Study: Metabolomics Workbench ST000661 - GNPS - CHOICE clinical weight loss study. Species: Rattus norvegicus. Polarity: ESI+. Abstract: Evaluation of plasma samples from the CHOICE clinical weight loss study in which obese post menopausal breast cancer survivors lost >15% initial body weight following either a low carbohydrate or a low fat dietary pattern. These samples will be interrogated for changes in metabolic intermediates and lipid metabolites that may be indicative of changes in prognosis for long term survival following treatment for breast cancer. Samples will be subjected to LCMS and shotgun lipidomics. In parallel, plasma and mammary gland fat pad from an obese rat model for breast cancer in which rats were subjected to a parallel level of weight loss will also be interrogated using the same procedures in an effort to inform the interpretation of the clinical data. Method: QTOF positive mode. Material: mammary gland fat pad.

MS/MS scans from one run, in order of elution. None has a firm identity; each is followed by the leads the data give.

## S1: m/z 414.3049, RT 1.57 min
data = [(56.054, 4), (61.012, 2), (104.054, 13, "C4H10NS+"), (121.065, 8, "C8H9O+"), (133.031, 17, "C5H9O2S+"), (133.087, 4), (135.117, 2), (150.058, 53, "C5H12NO2S+"), (150.080, 3), (165.090, 5), (177.111, 2), (209.118, 3, "C12H17O3+"), (247.203, 2), (265.254, 2, "C18H33O+ loss of C5H11NO2S"), (267.993, 3), (271.155, 27), (291.236, 3, "C16H35O2S+ loss of C7H9NO"), (293.181, 3), (294.182, 4), (320.293, 3), (366.301, 26, "C22H40NO3+ loss of CH4S"), (368.300, 4, "C22H42NOS+ loss of CH2O2"), (396.032, 1), (396.053, 2), (396.295, 5, "C23H42NO2S+ loss of H2O"), (396.345, 4), (397.296, 27), (414.306, 100, "C23H44NO3S+ precursor")]
Interpretation: A weak lead: FA 18:1 amide of methionine, C23H43NO3S, [M+H]+.

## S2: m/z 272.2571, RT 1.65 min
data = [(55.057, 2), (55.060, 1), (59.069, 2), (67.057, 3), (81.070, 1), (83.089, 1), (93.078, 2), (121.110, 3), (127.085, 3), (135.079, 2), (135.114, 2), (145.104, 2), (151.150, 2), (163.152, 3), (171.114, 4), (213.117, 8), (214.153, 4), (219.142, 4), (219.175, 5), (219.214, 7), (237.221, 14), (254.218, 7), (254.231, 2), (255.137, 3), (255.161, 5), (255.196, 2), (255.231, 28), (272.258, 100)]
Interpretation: Tentative composition C16H34NO2+.

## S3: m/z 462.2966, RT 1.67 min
data = [(121.103, 1), (247.241, 1), (290.284, 14, "C20H36N+ loss of C3H9O6P"), (308.294, 12, "C20H38NO+ loss of C3H7O5P"), (341.017, 1), (388.261, 3, "C20H39NO4P+ loss of C3H6O2"), (427.307, 1), (434.158, 1), (444.288, 13, "C23H43NO5P+ loss of H2O"), (445.115, 1), (462.298, 100, "C23H45NO6P+ precursor")]
Interpretation: Tentative composition C23H45NO6P+. This ion alone may not settle the call.

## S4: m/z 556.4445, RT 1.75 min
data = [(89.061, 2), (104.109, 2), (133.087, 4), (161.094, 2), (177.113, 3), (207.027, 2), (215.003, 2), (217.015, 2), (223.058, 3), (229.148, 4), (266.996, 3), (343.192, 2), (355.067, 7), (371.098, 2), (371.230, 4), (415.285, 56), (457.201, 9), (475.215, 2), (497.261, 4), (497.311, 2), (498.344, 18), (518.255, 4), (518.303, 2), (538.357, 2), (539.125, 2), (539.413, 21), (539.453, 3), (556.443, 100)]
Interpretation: Tentative composition C28H62NO9+. A better scan would help confirm this.

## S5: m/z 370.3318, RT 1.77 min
data = [(81.071, 4, "C6H9+"), (86.098, 29), (95.089, 3), (109.103, 3), (132.103, 76, "C6H14NO2+"), (239.238, 4, "C16H31O+ loss of C6H13NO2"), (324.328, 19, "C21H42NO+ loss of CH2O2"), (329.220, 8), (335.297, 6, "C22H39O2+ loss of H2O + NH3"), (352.341, 3), (353.271, 3), (353.315, 4), (370.333, 100, "C22H44NO3+ precursor")]
Interpretation: Ion C22H44NO3+, likely [M+H]+ of C22H43NO3; structure open. Class: Carboxylic acids and derivatives. A better scan would help confirm this.
Structure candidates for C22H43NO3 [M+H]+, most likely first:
  Leu-C16:0, CCCCCCCCCCCCCCCC(=O)NC(CC(C)C)C(=O)O (21%)
  N-Palmitoyl isoleucine, CCCCCCCCCCCCCCCC(=O)NC(C(=O)O)C(C)CC (5%)
  none of these (74%)

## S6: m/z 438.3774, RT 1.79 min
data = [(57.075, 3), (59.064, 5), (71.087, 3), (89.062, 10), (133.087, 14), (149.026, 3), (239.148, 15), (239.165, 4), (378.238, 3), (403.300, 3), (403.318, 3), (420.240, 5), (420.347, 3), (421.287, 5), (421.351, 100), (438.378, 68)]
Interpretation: The ion is C23H52NO6+. A better scan would help confirm this.

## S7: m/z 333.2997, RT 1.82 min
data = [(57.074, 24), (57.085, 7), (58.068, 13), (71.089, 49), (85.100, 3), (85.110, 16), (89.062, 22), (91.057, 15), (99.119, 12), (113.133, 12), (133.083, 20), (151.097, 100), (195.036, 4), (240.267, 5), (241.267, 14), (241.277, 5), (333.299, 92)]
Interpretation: The ion is C19H41O4+. A better scan would help confirm this.

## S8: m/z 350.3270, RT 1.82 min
data = [(57.076, 8), (71.090, 5), (85.102, 5, "C6H13+"), (89.062, 8), (99.119, 2), (133.087, 3), (151.097, 37, "C6H15O4+ loss of C13H29N"), (251.086, 5), (266.174, 2), (333.302, 100, "C19H41O4+ loss of NH3"), (350.327, 28, "C19H44NO4+ precursor")]
Interpretation: Tentatively 2-[2-(2-tridecoxyethoxy)ethoxy]ethanol, CCCCCCCCCCCCCOCCOCCOCCO or a related isomer (C19H40O4, [M+NH4]+).
Structure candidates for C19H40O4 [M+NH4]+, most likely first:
  2-[2-(2-tridecoxyethoxy)ethoxy]ethanol, CCCCCCCCCCCCCOCCOCCOCCO (35%)
  2-[2-[2-(11-methyldodecoxy)ethoxy]ethoxy]ethanol, CC(C)CCCCCCCCCCOCCOCCOCCO (5%)
  none of these (60%)

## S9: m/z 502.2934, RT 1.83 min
data = [(86.098, 2), (104.108, 10, "C5H14NO+"), (339.290, 7), (441.237, 8, "C21H39NaO6P+ loss of C2H7NO"), (443.254, 100, "C21H41NaO6P+ loss of C2H5NO"), (459.249, 39, "C21H41NaO7P+ loss of C2H5N")]
Interpretation: Likely the lipid LPE 18:1 (C23H46NO7P, [M+Na]+).

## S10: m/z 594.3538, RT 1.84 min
data = [(86.097, 1), (104.109, 4), (146.982, 2, "C2H5NaO4P+"), (184.074, 10), (389.303, 2, "C23H42NaO3+"), (411.299, 1), (453.317, 2), (491.248, 1), (535.279, 35, "C27H45NaO7P+ loss of C3H9N"), (592.469, 2), (594.356, 100, "C30H54NNaO7P+ precursor")]
Interpretation: Likely the lipid LPC 22:4 (C30H54NO7P, [M+Na]+).

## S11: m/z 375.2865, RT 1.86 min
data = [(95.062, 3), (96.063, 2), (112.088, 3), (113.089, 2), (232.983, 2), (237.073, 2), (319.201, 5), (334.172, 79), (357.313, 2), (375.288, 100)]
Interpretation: The ion is C22H40NaO3+. This ion alone may not settle the call.

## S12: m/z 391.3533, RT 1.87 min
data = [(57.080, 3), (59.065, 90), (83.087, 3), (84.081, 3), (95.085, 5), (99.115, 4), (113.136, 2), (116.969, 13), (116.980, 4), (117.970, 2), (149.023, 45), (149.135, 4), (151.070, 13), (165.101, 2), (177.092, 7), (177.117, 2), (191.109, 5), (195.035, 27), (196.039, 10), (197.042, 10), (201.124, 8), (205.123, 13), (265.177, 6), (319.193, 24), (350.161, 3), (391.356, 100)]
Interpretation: The ion is C21H47N2O4+. This ion alone may not settle the call.

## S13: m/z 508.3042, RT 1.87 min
data = [(308.294, 2), (367.285, 100, "C22H39O4+ loss of C2H8NO4P"), (386.281, 2), (404.294, 14, "C21H43NO4P+ loss of C3H4O4"), (448.281, 20, "C22H43NO6P+ loss of C2H4O2"), (508.301, 35, "C24H47NO8P+ precursor")]
Interpretation: Likely the lipid PE 19:1 (C24H46NO8P, [M+H]+).

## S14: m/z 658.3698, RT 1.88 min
data = [(146.982, 1), (343.059, 1), (436.198, 1), (441.239, 1), (453.326, 2), (457.204, 1), (475.304, 26), (487.748, 1), (518.271, 2), (598.274, 1), (599.295, 35, "C28H49NaO10P+ loss of C3H9N"), (617.185, 1), (658.369, 100, "C31H58NNaO10P+ precursor")]
Interpretation: Tentative composition C31H58NNaO10P+.

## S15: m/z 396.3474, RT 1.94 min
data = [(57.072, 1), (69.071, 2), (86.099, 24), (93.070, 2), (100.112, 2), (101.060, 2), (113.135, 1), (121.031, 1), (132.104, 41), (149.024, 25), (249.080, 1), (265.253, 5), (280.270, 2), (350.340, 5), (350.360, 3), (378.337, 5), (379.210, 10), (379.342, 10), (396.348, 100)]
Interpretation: Mass differences fit H2O to 378.337. Fragments with one fitting formula: 69.071 C5H9+. Formula: undetermined. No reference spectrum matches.

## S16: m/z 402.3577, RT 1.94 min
data = [(283.263, 94, "C18H35O2+ loss of C5H13NO2"), (319.193, 4), (320.199, 15), (402.358, 100, "C23H48NO4+ precursor")]
Interpretation: Tentative composition C23H48NO4+. A better scan would help confirm this.

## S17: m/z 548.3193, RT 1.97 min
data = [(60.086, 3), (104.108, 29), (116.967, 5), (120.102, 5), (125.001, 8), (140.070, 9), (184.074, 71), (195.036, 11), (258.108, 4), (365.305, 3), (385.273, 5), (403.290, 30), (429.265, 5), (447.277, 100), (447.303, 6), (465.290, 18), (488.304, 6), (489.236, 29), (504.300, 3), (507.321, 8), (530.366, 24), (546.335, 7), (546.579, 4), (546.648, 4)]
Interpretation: Fragments with one fitting formula: 120.102 C5H14NO2+, 104.108 C5H14NO+. Formula: undetermined. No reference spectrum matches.

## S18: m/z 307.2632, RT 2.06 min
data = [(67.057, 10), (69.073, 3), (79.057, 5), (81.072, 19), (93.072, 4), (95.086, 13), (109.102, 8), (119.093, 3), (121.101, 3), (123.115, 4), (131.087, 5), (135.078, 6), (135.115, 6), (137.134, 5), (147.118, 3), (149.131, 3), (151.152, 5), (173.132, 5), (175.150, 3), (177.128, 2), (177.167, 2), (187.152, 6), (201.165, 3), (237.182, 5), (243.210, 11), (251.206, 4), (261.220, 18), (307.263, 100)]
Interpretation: The ion is C20H35O2+. A better scan would help confirm this.

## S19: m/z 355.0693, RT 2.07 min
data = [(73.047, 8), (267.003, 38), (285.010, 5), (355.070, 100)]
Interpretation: Likely siloxane background ion.
